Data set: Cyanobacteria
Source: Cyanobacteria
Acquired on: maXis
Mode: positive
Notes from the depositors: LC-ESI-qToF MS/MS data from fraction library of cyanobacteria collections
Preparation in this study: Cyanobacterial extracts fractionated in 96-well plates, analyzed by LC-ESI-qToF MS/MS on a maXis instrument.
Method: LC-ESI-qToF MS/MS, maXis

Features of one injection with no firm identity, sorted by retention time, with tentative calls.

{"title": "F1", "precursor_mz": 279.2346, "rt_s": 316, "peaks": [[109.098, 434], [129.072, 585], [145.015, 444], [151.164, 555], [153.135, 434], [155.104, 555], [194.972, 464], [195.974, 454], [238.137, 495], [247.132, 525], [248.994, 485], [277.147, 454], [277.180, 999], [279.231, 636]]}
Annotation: Tentative composition C18H31O2+. This scan alone may not settle the call.

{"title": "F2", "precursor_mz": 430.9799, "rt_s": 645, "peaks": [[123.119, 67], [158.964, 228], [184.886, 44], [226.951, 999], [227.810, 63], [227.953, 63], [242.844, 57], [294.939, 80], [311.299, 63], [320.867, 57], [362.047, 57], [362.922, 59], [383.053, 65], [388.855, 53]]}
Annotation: Reads as inorganic or metal-containing ion.

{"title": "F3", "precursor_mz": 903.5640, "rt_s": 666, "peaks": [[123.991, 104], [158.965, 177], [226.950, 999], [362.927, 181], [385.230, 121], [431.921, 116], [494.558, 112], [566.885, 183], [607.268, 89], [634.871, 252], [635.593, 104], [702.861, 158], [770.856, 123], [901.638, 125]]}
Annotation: Tentative composition C55H75N4O7+. This scan alone may not settle the call. Some main peaks are unassigned, so the spectrum may be mixed.
